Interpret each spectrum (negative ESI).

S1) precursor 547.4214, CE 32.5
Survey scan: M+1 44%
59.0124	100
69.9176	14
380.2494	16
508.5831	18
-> Tentative composition C30H59O8-. Elutes at 205 s.

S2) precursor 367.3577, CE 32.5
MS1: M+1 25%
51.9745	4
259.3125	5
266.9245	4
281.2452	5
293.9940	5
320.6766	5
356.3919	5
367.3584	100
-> Tentative composition C24H47O2-. Possibly formed in the source. Elutes at 204 s.

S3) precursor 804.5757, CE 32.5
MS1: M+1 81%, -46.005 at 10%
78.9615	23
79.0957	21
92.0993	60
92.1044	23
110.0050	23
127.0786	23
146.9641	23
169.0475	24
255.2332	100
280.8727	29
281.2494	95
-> Tentative composition C43H83NO10P-. Much of the strong signal is not assigned to this ion. Elutes at 206 s.

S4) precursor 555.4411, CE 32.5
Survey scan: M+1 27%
61.0196	15
92.1009	66
125.0958	100	C8H13O-
187.0963	42	C9H15O4-
320.3956	16
555.4441	17	precursor
-> C36H59O4-; most likely C36H60O4 as [M-H]-. No structure assigned. A better scan would help confirm this. (p = 0.73). Elutes at 204 s.
Structure candidates for C36H60O4 [M-H]-, most likely first: CC(C)CCCC(C)C1CCC2C3CC=C4CC(OC(=O)CCCCCCCC(=O)O)CCC4(C)C3CCC12C 31%; CC(C)CCCC(C)C1CCC2C3CCC4=CC(OC(=O)CCCCCCCC(=O)O)CCC4(C)C3CCC12C 4%; not listed 65%

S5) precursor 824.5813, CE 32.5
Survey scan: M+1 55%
59.0124	14
78.9576	9
83.1062	4
92.1013	11
106.8788	4
226.1014	4
259.2436	9
303.2328	100	C20H31O2-
446.3038	5	C30H40NO2-
464.3137	18	C23H47NO6P-
660.3578	4
750.5446	9
781.2948	4
-> A weak lead: PC O-36:5, C44H80NO7P, [M+CH3COO]-. (p = 0.56). Elutes at 202 s.

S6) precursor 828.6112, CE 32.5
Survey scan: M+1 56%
59.0123	19
59.9429	15
92.0974	44
92.1033	46
92.9884	20
218.1255	21
255.2343	23
279.2331	63
281.2484	44	C18H33O2-
305.2484	100	C20H33O2-
480.3614	20
785.5930	21	C44H84NO8P-•
-> C46H87NO9P-; most likely C44H84NO7P as [M+CH3COO]-. No structure assigned. Likely class: Glycerophospholipids. (p = 0.88). Elutes at 206 s.

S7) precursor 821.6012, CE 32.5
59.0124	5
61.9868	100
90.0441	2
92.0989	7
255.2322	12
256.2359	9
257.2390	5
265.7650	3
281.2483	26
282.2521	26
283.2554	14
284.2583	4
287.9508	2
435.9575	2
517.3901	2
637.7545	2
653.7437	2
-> Tentative composition C43H86N2O10P-. This ion alone may not settle the call. Much of the strong signal is not assigned to this ion. The spectrum may be mixed. Elutes at 205 s.

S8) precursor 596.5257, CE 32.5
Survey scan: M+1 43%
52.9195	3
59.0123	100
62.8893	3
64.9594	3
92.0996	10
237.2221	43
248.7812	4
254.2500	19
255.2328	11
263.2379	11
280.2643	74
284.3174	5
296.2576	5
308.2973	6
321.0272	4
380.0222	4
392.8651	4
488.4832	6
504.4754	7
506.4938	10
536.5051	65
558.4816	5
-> Composition C36H70NO5-; not identified further. Elutes at 206 s.

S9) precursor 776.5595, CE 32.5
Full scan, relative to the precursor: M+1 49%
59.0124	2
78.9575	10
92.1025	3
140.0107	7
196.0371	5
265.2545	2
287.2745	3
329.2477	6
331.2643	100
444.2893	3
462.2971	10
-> Composition C45H79NO7P-; not identified further. Elutes at 209 s.

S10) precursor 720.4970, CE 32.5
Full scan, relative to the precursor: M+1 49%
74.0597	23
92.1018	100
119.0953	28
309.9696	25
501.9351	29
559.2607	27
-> Composition C41H71NO7P-; not identified further. A better scan would help confirm this. Much of the strong signal is not assigned to this ion. Elutes at 202 s.

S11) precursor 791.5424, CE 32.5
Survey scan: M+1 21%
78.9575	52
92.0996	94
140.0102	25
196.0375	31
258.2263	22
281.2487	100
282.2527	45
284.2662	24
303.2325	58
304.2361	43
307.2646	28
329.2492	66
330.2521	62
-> Tentative composition C45H77NO8P-. The selected precursor is its M+1 isotope peak. Elutes at 204 s.

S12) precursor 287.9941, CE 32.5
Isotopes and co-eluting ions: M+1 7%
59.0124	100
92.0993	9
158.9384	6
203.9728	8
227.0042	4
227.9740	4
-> Candidate ion formulas, none certain: C8H8N3O5P2- (67% of fragment height). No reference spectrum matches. Elutes at 204 s.

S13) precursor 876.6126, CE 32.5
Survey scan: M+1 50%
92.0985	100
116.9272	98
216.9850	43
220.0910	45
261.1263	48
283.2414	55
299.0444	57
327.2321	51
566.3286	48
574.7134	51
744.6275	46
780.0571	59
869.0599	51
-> Tentative composition C50H87NO9P-. A better scan would help confirm this. Elutes at 203 s.

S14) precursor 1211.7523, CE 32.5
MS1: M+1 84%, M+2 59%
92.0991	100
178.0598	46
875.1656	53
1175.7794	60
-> Tentative composition C73H108ClO12-. This ion alone may not settle the call. Much of the strong signal is not assigned to this ion. Elutes at 205 s.

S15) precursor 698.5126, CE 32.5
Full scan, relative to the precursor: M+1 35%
52.0728	14
92.0991	39
92.1042	20
173.0543	19
238.2782	22
253.2166	100	C16H29O2-
255.2325	32	C16H31O2-
265.9179	19
279.2330	59
471.8159	19
-> C39H73NO7P-; most likely C39H74NO7P as [M-H]-. No structure assigned. Likely class: Glycerophospholipids. A better scan would help confirm this. (p = 0.84). Elutes at 205 s.

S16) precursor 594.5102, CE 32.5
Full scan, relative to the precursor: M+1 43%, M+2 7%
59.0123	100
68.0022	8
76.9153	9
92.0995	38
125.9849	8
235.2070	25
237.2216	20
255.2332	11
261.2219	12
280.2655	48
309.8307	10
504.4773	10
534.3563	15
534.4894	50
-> Tentative composition C36H68NO5-. A better scan would help confirm this. Elutes at 202 s.

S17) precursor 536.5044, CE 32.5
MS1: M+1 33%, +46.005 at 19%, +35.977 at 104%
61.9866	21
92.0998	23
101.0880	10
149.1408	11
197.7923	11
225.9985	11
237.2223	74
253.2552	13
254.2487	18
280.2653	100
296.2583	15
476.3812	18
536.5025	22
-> Composition C34H66NO3-; not identified further. A better scan would help confirm this. Elutes at 206 s.

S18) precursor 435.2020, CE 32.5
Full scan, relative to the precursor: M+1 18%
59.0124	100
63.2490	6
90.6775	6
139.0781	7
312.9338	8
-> C23H31O8-; most likely C23H32O8 as [M-H]-. No structure assigned. Much of the strong signal is not assigned to this ion. Elutes at 207 s.

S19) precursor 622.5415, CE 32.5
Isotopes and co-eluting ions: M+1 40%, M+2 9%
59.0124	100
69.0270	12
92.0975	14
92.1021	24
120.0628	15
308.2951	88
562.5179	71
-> Tentative composition C38H72NO5-. Elutes at 208 s.

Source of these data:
Sample origin: Homo sapiens
MS platform: Thermo Q Exactive Orbitrap
Study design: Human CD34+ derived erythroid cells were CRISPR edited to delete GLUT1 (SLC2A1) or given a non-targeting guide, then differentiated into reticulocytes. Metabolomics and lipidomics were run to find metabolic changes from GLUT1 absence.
Sample metadata: method: lipidomics, negative mode; extract: MeOH:MeCN:H2O (5:3:2); material: cultured CD34+-derived reticulocytes
Data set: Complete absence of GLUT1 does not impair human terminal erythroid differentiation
